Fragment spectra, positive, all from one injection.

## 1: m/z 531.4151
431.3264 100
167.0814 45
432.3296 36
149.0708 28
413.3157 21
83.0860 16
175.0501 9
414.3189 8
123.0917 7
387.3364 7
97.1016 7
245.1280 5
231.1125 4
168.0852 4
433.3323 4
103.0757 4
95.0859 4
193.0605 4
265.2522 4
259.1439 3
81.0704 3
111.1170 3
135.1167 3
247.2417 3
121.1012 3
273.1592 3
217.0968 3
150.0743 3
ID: Likely formula C32H54N2O4 ([M+H]+, ion C32H55N2O4+). Estimated probability 0.89. Eluted at 517 s.
Peak assignments: m/z 83.0860 C6H11+; m/z 97.1016 C7H13+; m/z 123.0917 C7H11N2+; m/z 149.0708 C8H9N2O+; m/z 167.0814 C8H11N2O2+; m/z 175.0501 C9H7N2O2+; m/z 231.1125 C13H15N2O2+; m/z 245.1280 C14H17N2O2+; m/z 387.3364 C25H43N2O+; m/z 413.3157 C26H41N2O2+; m/z 431.3264 C26H43N2O3+

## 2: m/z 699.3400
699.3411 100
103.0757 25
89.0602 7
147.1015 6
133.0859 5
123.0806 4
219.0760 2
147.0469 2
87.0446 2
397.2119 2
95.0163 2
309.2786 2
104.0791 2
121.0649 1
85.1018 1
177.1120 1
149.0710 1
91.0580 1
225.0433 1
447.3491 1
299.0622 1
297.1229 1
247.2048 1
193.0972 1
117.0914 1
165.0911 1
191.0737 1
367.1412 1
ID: Small ions: 89.0602 C4H9O2+, 87.0446 C4H7O2+, 85.1018 C6H13+. No confident formula. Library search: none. Eluted at 517 s.

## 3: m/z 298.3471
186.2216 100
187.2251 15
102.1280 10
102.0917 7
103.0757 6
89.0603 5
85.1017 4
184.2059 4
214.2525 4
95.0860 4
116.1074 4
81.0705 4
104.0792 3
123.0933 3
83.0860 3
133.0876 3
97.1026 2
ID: Small ions: 102.1280 C6H16N+, 89.0603 C4H9O2+. Ranked ion formulas (unconfirmed): C20H44N+, score 0.46. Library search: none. Eluted at 522 s.

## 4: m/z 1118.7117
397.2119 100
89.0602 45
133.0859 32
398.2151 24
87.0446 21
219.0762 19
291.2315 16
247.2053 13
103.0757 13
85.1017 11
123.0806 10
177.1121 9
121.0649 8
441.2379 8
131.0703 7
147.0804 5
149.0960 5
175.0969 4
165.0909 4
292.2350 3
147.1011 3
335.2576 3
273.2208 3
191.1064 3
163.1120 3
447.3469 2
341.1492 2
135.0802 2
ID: Small ions: 89.0602 C4H9O2+, 87.0446 C4H7O2+, 85.1017 C6H13+. No confident formula. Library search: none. Eluted at 525 s.

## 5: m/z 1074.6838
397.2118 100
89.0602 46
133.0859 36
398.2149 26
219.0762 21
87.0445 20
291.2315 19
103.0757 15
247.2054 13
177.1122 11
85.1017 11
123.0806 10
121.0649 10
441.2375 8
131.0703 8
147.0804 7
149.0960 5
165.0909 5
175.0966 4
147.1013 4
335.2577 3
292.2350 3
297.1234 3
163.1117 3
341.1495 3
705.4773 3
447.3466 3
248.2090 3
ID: Small ions: 89.0602 C4H9O2+, 87.0445 C4H7O2+, 85.1017 C6H13+. No confident formula. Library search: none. Eluted at 527 s.

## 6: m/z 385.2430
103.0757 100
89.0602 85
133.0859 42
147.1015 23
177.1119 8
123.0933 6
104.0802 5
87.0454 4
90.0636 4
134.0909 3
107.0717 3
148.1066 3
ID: [M+H]+ of C17H36O9; a weak lead is COCCOCCOCCOCCOCCOCCOCCOCCO or something close to it. Class: Organooxygen compounds. Estimated probability 0.51. Eluted at 528 s.
Peak assignments: m/z 87.0454 C4H7O2+; m/z 89.0602 C4H9O2+; m/z 103.0757 C5H11O2+; m/z 147.1015 C7H15O3+; m/z 177.1119 C8H17O4+
Possible structures for C17H36O9 [M+H]+ (probability): COCCOCCOCCOCCOCCOCCOCCOCCO: 39%; none of these: 61%

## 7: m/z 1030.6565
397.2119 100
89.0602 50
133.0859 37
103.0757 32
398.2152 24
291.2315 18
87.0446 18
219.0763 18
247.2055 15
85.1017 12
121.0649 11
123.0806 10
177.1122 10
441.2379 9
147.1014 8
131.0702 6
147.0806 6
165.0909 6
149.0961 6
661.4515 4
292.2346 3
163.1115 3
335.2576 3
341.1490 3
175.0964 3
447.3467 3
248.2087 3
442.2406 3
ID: Small ions: 89.0602 C4H9O2+, 87.0446 C4H7O2+, 85.1017 C6H13+. No confident formula. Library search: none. Eluted at 528 s.

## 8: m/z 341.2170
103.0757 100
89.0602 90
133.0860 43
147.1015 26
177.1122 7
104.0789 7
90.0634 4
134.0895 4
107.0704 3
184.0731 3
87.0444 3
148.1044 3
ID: [M+H]+ of C15H32O8; a weak lead is COCCOCCOCCOCCOCCOCCOCCO or something close to it. Estimated probability 0.52. Eluted at 529 s.
Peak assignments: m/z 89.0602 C4H9O2+; m/z 103.0757 C5H11O2+; m/z 147.1015 C7H15O3+; m/z 177.1122 C8H17O4+
Possible structures for C15H32O8 [M+H]+ (probability): COCCOCCOCCOCCOCCOCCOCCO: 41%; none of these: 59%

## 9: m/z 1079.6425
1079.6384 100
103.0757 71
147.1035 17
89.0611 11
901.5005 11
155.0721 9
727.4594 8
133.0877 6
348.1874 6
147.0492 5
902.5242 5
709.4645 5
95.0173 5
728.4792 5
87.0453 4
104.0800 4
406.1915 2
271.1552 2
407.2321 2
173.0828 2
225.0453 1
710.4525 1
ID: Small ions: 89.0611 C4H9O2+, 87.0453 C4H7O2+. No confident formula. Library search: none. Eluted at 530 s.

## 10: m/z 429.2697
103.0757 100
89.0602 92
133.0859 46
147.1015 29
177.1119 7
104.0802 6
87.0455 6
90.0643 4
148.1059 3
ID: [M+H]+ of C19H40O10, probably nonaethylene glycol monomethyl ether, COCCOCCOCCOCCOCCOCCOCCOCCOCCO. Estimated probability 0.76. Eluted at 530 s.
Peak assignments: m/z 87.0455 C4H7O2+; m/z 89.0602 C4H9O2+; m/z 103.0757 C5H11O2+ (*CCOCCOC); m/z 147.1015 C7H15O3+ (*CCOCCOCCOC); m/z 177.1119 C8H17O4+
Possible structures for C19H40O10 [M+H]+ (probability): nonaethylene glycol monomethyl ether, COCCOCCOCCOCCOCCOCCOCCOCCOCCO: 76%; none of these: 24%

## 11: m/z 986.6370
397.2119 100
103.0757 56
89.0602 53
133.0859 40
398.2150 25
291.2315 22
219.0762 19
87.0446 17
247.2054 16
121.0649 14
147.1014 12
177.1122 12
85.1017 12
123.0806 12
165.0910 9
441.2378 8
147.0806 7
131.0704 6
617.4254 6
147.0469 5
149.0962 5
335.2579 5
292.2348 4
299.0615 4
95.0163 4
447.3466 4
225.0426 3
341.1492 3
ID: Small ions: 89.0602 C4H9O2+, 87.0446 C4H7O2+, 85.1017 C6H13+. No confident formula. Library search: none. Eluted at 531 s.

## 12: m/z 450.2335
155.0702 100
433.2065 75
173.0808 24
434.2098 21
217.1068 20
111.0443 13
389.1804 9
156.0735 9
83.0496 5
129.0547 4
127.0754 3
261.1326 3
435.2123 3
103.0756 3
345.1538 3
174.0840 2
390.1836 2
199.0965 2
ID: [M+NH4]+ of C20H32O10, probably 1,4,7,14,17,20-hexaoxacyclohexacosane-8,13,21,26-tetrone, O=C1CCCCC(=O)OCCOCCOC(=O)CCCCC(=O)OCCOCCO1. Estimated probability 0.74. Eluted at 533 s.
Peak assignments: m/z 83.0496 C5H7O+; m/z 111.0443 C6H7O2+; m/z 389.1804 C18H29O9+ loss of C2H7NO; m/z 433.2065 C20H33O10+ loss of NH3
Possible structures for C20H32O10 [M+NH4]+ (probability): 1,4,7,14,17,20-hexaoxacyclohexacosane-8,13,21,26-tetrone, O=C1CCCCC(=O)OCCOCCOC(=O)CCCCC(=O)OCCOCCO1: 74%; none of these: 26%

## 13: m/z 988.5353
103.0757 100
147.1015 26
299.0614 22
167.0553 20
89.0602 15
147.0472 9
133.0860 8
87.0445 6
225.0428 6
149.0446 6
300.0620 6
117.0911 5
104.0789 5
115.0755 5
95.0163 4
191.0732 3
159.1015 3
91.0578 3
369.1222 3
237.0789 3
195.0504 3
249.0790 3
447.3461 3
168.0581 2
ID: Small ions: 89.0602 C4H9O2+, 87.0445 C4H7O2+. No confident formula. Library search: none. Eluted at 544 s.

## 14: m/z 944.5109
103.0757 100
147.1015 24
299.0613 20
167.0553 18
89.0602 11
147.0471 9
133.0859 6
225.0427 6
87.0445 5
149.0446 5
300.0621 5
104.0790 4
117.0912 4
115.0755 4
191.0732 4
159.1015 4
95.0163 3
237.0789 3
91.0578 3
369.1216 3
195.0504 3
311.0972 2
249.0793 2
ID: Small ions: 89.0602 C4H9O2+, 87.0445 C4H7O2+. No confident formula. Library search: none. Eluted at 545 s.

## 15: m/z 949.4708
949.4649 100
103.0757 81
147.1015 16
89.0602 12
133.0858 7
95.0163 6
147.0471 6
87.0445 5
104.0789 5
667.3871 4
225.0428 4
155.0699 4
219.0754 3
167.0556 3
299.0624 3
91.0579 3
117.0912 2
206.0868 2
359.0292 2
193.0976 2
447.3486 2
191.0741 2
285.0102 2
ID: Small ions: 89.0602 C4H9O2+, 87.0445 C4H7O2+. No confident formula. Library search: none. Eluted at 547 s.

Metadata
Organism or sample type: Homo sapiens
Acquired on: Q Exactive
Preparation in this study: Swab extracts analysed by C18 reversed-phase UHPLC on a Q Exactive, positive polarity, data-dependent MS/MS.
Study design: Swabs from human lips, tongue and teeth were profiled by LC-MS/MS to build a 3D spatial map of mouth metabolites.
Material: mouth swab
Method: C18 RP-UHPLC, Q Exactive, positive mode
Data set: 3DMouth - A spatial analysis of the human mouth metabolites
Tags: Human, Swab, Mouth, Teeth
